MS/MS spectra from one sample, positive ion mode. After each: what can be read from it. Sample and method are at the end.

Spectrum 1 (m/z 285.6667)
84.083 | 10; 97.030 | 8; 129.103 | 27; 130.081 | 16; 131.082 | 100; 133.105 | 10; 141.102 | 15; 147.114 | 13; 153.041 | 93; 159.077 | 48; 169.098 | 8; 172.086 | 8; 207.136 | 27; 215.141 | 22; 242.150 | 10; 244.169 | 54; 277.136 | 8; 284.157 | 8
No annotation. Retention time: 1.6 min.

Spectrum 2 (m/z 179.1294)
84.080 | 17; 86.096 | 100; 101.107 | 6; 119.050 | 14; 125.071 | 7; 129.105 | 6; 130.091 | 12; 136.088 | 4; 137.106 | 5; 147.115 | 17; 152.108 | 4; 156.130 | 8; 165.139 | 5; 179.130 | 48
By mass alone: 101.107 C5H13N2+, 86.096 C5H12N+, 84.080 C5H10N+. Possible markers: 86.096 (leucine or isoleucine immonium), 84.080 (lysine or pipecolate immonium). Retention time: 1.6 min.

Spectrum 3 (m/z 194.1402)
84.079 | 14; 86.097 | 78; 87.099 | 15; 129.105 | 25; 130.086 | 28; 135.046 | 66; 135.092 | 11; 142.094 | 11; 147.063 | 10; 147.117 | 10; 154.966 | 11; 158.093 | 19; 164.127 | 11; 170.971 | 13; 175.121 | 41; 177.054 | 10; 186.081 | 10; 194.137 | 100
By mass alone: 147.117 C11H15+, 86.097 C5H12N+. Possible markers: 86.097 (leucine or isoleucine immonium). Retention time: 1.6 min.

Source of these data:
Species: Mus musculus
Acquired on: maXis
Study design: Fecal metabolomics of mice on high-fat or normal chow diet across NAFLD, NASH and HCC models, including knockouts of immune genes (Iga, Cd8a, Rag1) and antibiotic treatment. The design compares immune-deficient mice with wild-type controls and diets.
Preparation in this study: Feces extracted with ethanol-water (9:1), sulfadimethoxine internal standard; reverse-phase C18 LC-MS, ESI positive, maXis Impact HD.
Material: feces
Method: reverse phase C18, ESI positive, maXis Impact HD
Extract: ethanol-water (9:1)
Project: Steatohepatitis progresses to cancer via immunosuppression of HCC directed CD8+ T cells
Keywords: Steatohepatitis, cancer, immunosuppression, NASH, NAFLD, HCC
